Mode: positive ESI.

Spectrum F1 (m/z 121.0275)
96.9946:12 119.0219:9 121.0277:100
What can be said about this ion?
Best ion formula, uncertain: C7H5O2+. Possibly formed in the source. Observed at 1.0 min.

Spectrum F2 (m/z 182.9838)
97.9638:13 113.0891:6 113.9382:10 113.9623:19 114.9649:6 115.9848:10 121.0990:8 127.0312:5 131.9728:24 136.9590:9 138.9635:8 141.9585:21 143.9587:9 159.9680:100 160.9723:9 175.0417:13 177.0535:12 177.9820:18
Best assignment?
Likely inorganic or metal-containing ion. (p = 0.80). Observed at 1.0 min.

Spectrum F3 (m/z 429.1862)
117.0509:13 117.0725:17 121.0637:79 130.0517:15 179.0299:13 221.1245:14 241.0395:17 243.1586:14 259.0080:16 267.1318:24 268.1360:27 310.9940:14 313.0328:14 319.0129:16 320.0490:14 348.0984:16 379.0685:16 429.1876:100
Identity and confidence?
Ion C19H29N2O9+, likely [M+H]+ of C19H28N2O9; structure open. A better scan would help confirm this. (p = 0.70). Observed at 1.0 min.
Peaks:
429.1876 = precursor
268.1360 = C10H22NO7+
267.1318 = C13H19N2O4+
259.0080 = C9H7O9+
243.1586 = C13H23O4+
179.0299 = C4H7N2O6+
121.0637 = C8H9O+
Structure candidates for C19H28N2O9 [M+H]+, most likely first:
0.11 NC(CCC(=O)NCCc1ccc(OC2OC(CO)C(O)C(O)C2O)cc1)C(=O)O (in silico)
0.89 not listed

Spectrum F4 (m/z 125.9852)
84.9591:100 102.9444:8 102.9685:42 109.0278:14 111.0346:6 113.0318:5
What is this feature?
Likely inorganic or metal-containing ion. (p = 0.80). Observed at 1.0 min.

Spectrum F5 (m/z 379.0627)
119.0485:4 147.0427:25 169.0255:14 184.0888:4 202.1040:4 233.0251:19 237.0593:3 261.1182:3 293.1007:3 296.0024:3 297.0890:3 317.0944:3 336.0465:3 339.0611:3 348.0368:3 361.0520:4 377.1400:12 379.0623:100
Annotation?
Best ion formula, uncertain: C15H16NaO10+. A better scan would help confirm this. (p = 0.80). Observed at 1.0 min.
Peaks:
379.0623 = precursor
361.0520 = C15H14NaO9+ (H2O lost)
237.0593 = C8H13O8+
233.0251 = C6H10NaO8+
169.0255 = C9H6NaO2+
147.0427 = C9H7O2+
119.0485 = C8H7O+

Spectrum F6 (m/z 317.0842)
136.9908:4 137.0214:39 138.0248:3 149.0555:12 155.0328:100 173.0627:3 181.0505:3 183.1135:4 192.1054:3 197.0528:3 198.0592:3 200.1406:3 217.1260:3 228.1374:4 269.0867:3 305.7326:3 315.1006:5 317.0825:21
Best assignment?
Best ion formula, uncertain: C13H17O9+. Another ion of the same compound would help confirm this. (p = 0.61). Observed at 1.0 min.
Peaks:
317.0825 = precursor
155.0328 = C7H7O4+
137.0214 = C7H5O3+

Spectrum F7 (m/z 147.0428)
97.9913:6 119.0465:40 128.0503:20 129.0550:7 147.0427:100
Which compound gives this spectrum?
The ion is C9H7O2+. A better scan would help confirm this. Observed at 1.1 min.

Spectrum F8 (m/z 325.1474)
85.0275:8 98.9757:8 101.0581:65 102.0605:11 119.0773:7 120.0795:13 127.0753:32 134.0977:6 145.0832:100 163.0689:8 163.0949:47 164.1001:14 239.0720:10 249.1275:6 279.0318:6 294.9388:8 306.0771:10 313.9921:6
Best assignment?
Mass differences fit C6H10O5 to 163.0949, C6H12O6 to 145.0832. By mass alone: 127.0753 C7H11O2+. Observed at 1.1 min.

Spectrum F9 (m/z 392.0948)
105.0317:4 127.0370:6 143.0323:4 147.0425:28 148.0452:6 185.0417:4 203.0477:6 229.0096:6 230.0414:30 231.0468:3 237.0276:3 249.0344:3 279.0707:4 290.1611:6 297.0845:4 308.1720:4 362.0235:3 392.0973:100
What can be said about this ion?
Mass differences fit C6H10O5 to 230.0414. Observed at 1.1 min.

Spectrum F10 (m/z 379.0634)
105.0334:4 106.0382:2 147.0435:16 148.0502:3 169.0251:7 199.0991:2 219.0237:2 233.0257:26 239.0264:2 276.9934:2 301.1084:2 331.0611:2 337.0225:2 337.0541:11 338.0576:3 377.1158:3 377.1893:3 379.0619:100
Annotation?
Best ion formula, uncertain: C15H16NaO10+. A better scan would help confirm this. (p = 0.82). Observed at 1.1 min.
Peaks:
379.0619 = precursor
337.0541 = C15H13O9+ (H3NaO lost)
219.0237 = C9H8NaO5+
169.0251 = C9H6NaO2+
147.0435 = C9H7O2+
105.0334 = C7H5O+
Structure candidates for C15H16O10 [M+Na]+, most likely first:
0.15 Coumaroyl + C6H9O8, O=C(C=Cc1ccc(O)cc1)OC(C(=O)O)C(O)C(O)C(O)C(=O)O
0.85 not listed

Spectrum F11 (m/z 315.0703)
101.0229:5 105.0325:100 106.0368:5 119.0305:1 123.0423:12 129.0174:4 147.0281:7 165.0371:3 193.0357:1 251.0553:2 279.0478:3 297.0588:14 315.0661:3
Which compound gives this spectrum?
[M+H]+ of C13H14O9; best candidate, uncertain: 2-benzoyloxy-3,4,5-trihydroxyhexanedioic acid, O=C(OC(C(=O)O)C(O)C(O)C(O)C(=O)O)c1ccccc1. (p = 0.65). Observed at 1.1 min.
Peaks:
315.0661 = precursor
297.0588 = C13H13O8+ (H2O lost)
147.0281 = C5H7O5+
123.0423 = C7H7O2+
105.0325 = C7H5O+
101.0229 = C4H5O3+
Structure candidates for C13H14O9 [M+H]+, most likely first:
0.65 2-benzoyloxy-3,4,5-trihydroxyhexanedioic acid, O=C(OC(C(=O)O)C(O)C(O)C(O)C(=O)O)c1ccccc1
0.35 not listed

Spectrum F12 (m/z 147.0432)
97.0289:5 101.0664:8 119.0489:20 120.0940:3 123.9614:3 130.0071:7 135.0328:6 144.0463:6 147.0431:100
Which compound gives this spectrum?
Best ion formula, uncertain: C9H7O2+. Observed at 1.2 min.

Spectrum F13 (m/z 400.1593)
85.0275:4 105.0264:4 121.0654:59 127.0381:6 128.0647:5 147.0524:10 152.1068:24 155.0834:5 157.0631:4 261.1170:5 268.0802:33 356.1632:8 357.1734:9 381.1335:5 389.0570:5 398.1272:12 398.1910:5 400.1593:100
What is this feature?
The ion is C18H26NO9+. A better scan would help confirm this. Observed at 1.2 min.

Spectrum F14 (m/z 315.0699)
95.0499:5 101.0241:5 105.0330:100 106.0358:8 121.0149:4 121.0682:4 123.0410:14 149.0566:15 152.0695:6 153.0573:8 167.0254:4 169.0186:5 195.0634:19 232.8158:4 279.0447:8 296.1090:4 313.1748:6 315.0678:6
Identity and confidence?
Best ion formula, uncertain: C14H11N4O5+. (p = 0.58). Observed at 1.2 min.
Peaks:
315.0678 = precursor
105.0330 = C7H5O+
95.0499 = C6H7O+

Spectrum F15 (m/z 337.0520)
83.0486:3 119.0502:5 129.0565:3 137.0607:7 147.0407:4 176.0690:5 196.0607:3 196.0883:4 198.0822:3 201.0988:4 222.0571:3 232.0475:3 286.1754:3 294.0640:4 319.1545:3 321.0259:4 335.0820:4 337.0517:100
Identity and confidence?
The ion is C13H14NaO9+. Another ion of the same compound would help confirm this. Observed at 1.2 min.

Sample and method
Source: Citrus sinensis
MS platform: maXis 4G
Preparation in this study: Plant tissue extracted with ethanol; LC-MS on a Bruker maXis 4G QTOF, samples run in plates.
Sample: hlb disease rating: 5; strain: Valencia; material: Leaf; genotype: rootstock: Swingle
Study: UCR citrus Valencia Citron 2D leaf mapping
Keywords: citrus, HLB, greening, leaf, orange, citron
